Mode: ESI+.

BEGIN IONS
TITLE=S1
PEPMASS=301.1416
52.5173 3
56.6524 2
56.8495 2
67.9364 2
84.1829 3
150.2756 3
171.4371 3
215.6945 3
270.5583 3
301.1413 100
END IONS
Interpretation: Best ion formula, uncertain: C16H22NaO4+. A better scan would help confirm this.

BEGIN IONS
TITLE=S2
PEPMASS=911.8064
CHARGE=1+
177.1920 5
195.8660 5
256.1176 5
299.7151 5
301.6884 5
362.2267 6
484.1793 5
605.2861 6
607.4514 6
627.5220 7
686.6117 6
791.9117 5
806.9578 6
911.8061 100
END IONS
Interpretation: Ion formula C57H108NaO6+; adduct and structure open. Another ion of the same compound would help confirm this.

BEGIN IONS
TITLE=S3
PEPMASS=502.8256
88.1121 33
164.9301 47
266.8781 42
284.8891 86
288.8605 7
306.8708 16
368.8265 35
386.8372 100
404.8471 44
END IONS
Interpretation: Likely inorganic or metal-containing ion.

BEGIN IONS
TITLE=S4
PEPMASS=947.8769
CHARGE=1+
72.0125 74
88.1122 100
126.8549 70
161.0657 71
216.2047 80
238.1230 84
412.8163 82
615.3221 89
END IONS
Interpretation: Ion formula C59H115N2O6+; adduct and structure open. Another ion of the same compound would help confirm this. Some main peaks are unassigned, so the spectrum may be mixed.

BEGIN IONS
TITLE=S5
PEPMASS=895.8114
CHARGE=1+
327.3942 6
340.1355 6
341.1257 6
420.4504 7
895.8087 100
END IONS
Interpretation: Best ion formula, uncertain: C57H108NaO5+. Another ion of the same compound would help confirm this.

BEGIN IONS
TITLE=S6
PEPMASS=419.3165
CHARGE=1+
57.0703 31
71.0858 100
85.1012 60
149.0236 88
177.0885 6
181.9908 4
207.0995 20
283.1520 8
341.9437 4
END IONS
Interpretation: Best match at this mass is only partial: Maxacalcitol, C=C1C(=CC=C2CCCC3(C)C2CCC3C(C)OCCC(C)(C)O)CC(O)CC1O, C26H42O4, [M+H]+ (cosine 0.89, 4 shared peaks). Tentative formulas, best first: C26H43O4+ (62% of fragment height). If right, neutral C26H42O4, [M+H]+. If C26H43O4+: assigned ions: 149.0236 C8H5O3+, 85.1012 C6H13+, 71.0858 C5H11+, 57.0703 C4H9+.

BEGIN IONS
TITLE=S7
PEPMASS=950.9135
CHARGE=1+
88.1122 100
92.9341 8
222.1703 8 C10H24NO4+
275.1532 8
439.6729 9
463.4286 9 C34H55+
758.8096 10 C52H104NO+ (loss of C8H16O5)
END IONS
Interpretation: Best ion formula, uncertain: C60H120NO6+.

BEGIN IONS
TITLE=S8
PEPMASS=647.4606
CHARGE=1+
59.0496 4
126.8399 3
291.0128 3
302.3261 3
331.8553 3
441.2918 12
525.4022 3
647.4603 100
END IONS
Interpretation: [M+H]+ of C42H63O3P; best candidate, uncertain: Irgafos 168, CC(C)(C)c1ccc(OP(Oc2ccc(C(C)(C)C)cc2C(C)(C)C)Oc2ccc(C(C)(C)C)cc2C(C)(C)C)c(C(C)(C)C)c1.

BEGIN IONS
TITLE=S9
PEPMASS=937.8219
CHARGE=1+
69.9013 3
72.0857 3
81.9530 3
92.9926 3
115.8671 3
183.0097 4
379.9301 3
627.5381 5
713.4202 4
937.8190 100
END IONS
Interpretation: Ion formula C59H110NaO6+; adduct and structure open. Another ion of the same compound would help confirm this.

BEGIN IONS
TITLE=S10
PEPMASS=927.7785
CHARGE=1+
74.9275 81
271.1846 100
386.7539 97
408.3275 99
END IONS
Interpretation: Ion formula C57H108KO6+; adduct and structure open. Another ion of the same compound would help confirm this. Some main peaks are unassigned, so the spectrum may be mixed.

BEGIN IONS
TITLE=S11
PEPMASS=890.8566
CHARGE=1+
71.0857 15 C5H11+
85.1014 19 C6H13+
254.3166 14
354.7819 13
411.7765 15
514.2234 15
549.7244 15
591.5712 100 C39H75O3+
611.1447 17
617.5892 17 C41H77O3+
630.2213 16
716.9167 18
END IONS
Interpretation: Best ion formula, uncertain: C57H112NO5+.

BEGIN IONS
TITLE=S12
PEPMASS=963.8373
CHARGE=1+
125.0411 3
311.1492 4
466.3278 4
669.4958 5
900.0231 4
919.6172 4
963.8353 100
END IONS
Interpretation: Ion formula C61H112NaO6+; adduct and structure open. Another ion of the same compound would help confirm this.

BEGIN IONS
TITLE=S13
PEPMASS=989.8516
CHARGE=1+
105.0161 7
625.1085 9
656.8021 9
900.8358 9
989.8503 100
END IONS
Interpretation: Ion formula C63H114NaO6+; adduct and structure open. Another ion of the same compound would help confirm this.

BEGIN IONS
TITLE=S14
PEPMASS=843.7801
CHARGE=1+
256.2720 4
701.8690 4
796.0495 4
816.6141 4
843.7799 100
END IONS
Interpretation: Best ion formula, uncertain: C53H104NaO5+. Another ion of the same compound would help confirm this.

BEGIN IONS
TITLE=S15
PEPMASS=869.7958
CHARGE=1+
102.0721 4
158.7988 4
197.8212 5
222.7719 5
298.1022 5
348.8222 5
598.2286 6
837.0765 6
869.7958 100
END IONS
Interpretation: Ion formula C55H106NaO5+; adduct and structure open. Another ion of the same compound would help confirm this.

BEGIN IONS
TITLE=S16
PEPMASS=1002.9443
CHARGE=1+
88.1123 100
244.1905 4 C13H26NO3+
311.2964 4
542.1902 6
851.4664 5
END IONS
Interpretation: Best ion formula, uncertain: C64H124NO6+.

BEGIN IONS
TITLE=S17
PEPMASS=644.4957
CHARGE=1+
50.0709 5
59.0496 6 C3H7O+
87.0441 7 C4H7O2+
89.0598 89 C4H9O2+
91.0858 6
133.0861 100 C6H13O3+
158.1848 6
175.0961 6 C8H15O4+
177.1128 15 C8H17O4+
212.8778 6
221.1371 7
277.7865 7
293.0960 7
339.2467 7
365.7265 7
459.2794 25 C20H43O11+ (loss of C12H27N)
481.0909 6
512.2336 7
598.8995 9
END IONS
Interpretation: C32H70NO11+; most likely C32H66O11 as [M+NH4]+. No structure assigned. Likely class: Organooxygen compounds.
Possible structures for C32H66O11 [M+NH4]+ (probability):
0.37 CCCCCCCCCCCCOCCOCCOCCOCCOCCOCCOCCOCCOCCOCCO
0.06 CC(C)CC(C)CC(CC(C)C)OCCOCCOCCOCCOCCOCCOCCOCCOCCOCCO
0.04 CCCCCCCCCCC(C)OCCOCCOCCOCCOCCOCCOCCOCCOCCOCCO (in silico)
0.53 not listed

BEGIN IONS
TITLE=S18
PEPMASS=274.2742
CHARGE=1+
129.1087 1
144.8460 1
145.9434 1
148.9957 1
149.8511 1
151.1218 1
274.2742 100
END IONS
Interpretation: Best ion formula, uncertain: C16H36NO2+.

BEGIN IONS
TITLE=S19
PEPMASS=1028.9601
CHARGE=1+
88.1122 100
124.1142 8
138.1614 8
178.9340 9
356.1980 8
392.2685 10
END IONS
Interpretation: Best ion formula, uncertain: C66H126NO6+.

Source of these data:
Organism: Homo sapiens
Acquired on: Thermo Q Exactive Orbitrap
Run details: extract: butanol-methanol (1:1); method: positive polarity, reversed-phase C18; material: LNCaP AI cells; strain: LNCaP AI; chromatography: Reversed phase; Acquity CSH C18 (100 x 2.1mm, 1.7um)
Project: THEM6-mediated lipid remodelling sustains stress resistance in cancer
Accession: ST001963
